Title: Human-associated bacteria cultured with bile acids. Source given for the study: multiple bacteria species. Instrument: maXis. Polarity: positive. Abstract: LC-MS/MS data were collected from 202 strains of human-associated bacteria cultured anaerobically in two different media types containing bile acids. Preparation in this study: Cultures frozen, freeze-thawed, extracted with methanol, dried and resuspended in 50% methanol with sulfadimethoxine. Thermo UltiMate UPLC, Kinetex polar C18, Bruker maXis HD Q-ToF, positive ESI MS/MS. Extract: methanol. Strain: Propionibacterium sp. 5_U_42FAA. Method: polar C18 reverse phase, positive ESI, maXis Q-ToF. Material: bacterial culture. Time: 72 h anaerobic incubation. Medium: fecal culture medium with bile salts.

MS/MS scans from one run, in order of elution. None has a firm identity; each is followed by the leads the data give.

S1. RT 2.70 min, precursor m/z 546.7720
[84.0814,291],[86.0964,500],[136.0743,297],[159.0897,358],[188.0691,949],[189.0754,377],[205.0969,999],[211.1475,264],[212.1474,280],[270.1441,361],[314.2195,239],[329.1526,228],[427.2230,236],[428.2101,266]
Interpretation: Fragments with one fitting formula: 86.0964 C5H12N+, 84.0814 C5H10N+.

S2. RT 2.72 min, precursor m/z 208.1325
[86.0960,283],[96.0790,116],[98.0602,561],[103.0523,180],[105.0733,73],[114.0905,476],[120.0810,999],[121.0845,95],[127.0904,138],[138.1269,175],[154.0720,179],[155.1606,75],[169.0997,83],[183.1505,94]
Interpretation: Composition C12H18NO2+; not identified further. This scan alone may not settle the call.

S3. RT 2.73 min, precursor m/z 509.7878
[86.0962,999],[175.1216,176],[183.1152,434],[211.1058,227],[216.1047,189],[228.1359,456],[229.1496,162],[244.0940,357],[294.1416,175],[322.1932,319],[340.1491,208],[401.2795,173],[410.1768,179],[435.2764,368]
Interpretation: Fragments with one fitting formula: 86.0962 C5H12N+.

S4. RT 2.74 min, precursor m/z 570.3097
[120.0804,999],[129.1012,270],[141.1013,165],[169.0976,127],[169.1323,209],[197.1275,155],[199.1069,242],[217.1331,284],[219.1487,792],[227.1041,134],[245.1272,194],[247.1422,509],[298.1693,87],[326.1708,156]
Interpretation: Fragments with one fitting formula: 120.0804 C8H10N+.

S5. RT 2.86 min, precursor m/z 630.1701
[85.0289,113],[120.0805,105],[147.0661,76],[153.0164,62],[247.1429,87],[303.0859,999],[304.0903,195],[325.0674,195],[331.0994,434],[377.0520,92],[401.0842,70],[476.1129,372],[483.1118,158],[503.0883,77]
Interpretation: Fragments with one fitting formula: 120.0805 C8H10N+, 85.0289 C4H5O2+.

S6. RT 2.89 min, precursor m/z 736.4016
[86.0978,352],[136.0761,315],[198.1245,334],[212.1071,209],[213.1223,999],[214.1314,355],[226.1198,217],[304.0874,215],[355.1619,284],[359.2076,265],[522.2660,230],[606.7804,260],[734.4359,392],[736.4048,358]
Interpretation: Fragments with one fitting formula: 136.0761 C8H10NO+.

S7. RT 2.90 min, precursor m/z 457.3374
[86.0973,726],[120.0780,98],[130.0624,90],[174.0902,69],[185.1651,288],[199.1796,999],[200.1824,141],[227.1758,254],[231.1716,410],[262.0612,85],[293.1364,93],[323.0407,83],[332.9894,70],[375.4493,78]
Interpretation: Ion formula probably C23H45N4O5+.

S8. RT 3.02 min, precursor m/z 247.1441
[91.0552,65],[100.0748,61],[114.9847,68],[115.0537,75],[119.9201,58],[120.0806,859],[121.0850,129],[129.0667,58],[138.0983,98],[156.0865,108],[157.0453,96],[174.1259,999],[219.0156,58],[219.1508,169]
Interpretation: Composition C14H19N2O2+; not identified further. Much of the strong signal is not assigned to this ion.

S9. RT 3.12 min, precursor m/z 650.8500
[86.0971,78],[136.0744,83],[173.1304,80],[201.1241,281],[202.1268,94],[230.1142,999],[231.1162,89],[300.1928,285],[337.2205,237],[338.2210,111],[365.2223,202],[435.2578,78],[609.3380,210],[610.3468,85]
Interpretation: Fragments with one fitting formula: 86.0971 C5H12N+.

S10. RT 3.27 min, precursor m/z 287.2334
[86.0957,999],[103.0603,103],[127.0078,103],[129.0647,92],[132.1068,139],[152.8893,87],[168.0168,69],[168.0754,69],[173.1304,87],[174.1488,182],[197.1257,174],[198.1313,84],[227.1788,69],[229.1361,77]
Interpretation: C15H31N2O3+; most likely C15H30N2O3 as [M+H]+. No structure assigned. Likely class: Carboxylic acids and derivatives.

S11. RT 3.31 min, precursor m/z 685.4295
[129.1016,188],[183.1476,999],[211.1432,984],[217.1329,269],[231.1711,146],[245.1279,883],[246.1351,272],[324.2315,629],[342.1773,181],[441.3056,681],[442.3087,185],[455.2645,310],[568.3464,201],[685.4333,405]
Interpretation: Peaks explained: 441.3056 C22H41N4O5+, 245.1279 C14H17N2O2+, 211.1432 C11H19N2O2+. [M+H]+ of C36H56N6O7; a weak lead is CCC(C)C(NC(=O)C(NC(=O)C1CCCN1C(=O)C(Cc1ccccc1)NC(=O)C1CCCN1)C(C)CC)C(=O)NC(C(=O)O)C(C)C or something close to it.
Ranked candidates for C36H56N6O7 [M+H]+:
- 0.15 CCC(C)C(NC(=O)C(NC(=O)C1CCCN1C(=O)C(Cc1ccccc1)NC(=O)C1CCCN1)C(C)CC)C(=O)NC(C(=O)O)C(C)C
- 0.85 something else

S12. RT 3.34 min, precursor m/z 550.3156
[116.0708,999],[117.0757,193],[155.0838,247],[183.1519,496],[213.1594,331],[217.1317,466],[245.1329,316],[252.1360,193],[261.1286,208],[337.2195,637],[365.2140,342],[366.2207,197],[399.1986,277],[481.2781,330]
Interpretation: Fragments with one fitting formula: 116.0708 C5H10NO2+.

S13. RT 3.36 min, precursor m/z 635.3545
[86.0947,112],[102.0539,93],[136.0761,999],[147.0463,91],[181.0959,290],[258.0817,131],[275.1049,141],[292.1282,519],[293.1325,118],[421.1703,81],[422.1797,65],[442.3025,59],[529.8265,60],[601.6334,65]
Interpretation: Fragments with one fitting formula: 136.0761 C8H10NO+, 102.0539 C4H8NO2+.

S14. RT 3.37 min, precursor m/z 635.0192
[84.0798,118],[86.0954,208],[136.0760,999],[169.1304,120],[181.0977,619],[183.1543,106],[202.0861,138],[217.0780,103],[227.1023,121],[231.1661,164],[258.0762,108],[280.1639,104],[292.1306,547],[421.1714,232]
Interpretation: Fragments with one fitting formula: 136.0760 C8H10NO+, 86.0954 C5H12N+, 84.0798 C5H10N+.

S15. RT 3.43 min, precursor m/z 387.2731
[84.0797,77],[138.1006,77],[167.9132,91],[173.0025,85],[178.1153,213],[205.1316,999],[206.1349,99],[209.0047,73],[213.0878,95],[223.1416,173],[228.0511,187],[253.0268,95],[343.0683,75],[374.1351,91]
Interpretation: Ion formula probably C20H36N4NaO2+. This scan alone may not settle the call.

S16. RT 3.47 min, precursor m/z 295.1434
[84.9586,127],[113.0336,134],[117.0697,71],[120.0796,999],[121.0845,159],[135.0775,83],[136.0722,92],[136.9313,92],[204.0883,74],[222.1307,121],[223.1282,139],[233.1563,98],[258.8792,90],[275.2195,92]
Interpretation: Ion formula probably C18H19N2O2+. This scan alone may not settle the call.

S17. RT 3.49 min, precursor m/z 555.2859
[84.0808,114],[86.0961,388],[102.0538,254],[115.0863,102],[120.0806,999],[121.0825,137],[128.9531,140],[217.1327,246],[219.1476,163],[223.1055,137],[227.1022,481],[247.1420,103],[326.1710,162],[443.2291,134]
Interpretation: Fragments with one fitting formula: 120.0806 C8H10N+, 115.0863 C5H11N2O+, 102.0538 C4H8NO2+, 86.0961 C5H12N+, 84.0808 C5H10N+.

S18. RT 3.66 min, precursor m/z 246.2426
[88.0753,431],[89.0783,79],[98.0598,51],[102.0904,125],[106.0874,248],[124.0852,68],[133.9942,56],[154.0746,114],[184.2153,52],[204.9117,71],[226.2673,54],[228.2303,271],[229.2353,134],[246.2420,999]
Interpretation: Main product ions: 228.2303 C14H30NO+, 88.0753 C4H10NO+. Composition C14H32NO2+; not identified further.

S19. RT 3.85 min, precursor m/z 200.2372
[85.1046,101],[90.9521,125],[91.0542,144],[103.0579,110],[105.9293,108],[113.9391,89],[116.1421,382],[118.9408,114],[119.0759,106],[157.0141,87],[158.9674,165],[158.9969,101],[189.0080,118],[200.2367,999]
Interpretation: Ion formula probably C13H30N+.

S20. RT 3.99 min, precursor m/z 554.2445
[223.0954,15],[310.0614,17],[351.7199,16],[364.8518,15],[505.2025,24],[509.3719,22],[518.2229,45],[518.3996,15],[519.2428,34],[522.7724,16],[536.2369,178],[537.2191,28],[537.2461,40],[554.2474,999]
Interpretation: Neutral losses: 2 H2O to 518.2229.

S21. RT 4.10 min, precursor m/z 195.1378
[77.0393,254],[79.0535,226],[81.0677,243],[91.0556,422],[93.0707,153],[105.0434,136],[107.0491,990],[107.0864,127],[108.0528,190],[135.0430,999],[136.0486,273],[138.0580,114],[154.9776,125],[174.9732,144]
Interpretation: Ion formula probably C12H19O2+. Much of the strong signal is not assigned to this ion.

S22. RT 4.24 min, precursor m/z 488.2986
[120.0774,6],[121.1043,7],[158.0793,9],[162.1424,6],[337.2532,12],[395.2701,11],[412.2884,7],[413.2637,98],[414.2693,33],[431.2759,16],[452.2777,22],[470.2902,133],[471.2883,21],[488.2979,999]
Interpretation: Composition C26H43NNaO6+; not identified further. This scan alone may not settle the call.

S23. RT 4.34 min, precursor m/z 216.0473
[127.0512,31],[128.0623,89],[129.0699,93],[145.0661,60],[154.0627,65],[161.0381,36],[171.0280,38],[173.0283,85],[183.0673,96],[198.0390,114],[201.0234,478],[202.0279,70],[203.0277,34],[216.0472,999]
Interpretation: C12H10NOS+; most likely C12H9NOS as [M+H]+. No structure assigned. This scan alone may not settle the call.

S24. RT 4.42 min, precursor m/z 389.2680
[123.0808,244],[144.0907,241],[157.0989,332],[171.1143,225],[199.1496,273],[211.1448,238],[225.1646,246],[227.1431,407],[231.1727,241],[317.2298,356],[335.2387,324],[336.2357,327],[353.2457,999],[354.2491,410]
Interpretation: Main product ions: 353.2457 C24H33O2+, 231.1727 C16H23O+, 227.1431 C16H19O+, 123.0808 C8H11O+. C24H37O4+; most likely C24H36O4 as [M+H]+. No structure assigned. Much of the strong signal is not assigned to this ion.

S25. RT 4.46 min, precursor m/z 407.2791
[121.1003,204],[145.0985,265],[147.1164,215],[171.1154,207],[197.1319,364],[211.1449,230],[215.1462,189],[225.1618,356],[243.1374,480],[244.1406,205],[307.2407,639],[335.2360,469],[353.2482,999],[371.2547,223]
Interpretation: [M+H]+ of C24H38O5; best candidate, uncertain: 3-alpha-7-beta-12-keto, CC(CCC(=O)O)C1CCC2C3C(O)CC4CC(O)CCC4(C)C3CC(=O)C12C. Likely class: Steroids and steroid derivatives.
Ranked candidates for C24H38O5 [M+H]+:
- 0.63 3-alpha-7-beta-12-keto, CC(CCC(=O)O)C1CCC2C3C(O)CC4CC(O)CCC4(C)C3CC(=O)C12C
- 0.05 CC(CCC(=O)O)C1CC(=O)C2C3CCC4CC(O)CCC4(C)C3CC(O)C12C
- 0.32 something else

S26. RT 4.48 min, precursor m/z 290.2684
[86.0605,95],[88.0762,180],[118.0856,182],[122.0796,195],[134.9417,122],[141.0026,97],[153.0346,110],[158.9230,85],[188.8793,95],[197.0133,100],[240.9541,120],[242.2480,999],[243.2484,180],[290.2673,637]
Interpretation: Ion formula probably C16H36NO3+.

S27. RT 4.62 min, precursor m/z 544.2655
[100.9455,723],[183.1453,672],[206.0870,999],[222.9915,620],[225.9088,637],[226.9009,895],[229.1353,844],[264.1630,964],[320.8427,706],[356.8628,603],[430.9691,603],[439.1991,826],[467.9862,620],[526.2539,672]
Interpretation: Ion formula probably C31H39NNaO6+. This scan alone may not settle the call.

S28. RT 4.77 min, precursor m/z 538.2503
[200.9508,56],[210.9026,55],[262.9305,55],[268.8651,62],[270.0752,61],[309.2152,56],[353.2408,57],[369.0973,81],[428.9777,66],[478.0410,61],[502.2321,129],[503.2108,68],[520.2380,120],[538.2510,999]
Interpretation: Neutral losses: H2O to 520.2380, H2O + NH3 to 503.2108.

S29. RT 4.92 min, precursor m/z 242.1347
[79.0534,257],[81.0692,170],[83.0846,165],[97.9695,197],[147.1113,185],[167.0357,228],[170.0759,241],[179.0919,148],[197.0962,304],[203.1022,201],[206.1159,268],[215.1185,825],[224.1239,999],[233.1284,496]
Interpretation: Neutral losses: H2O to 224.1239. Fragments with one fitting formula: 83.0846 C6H11+.
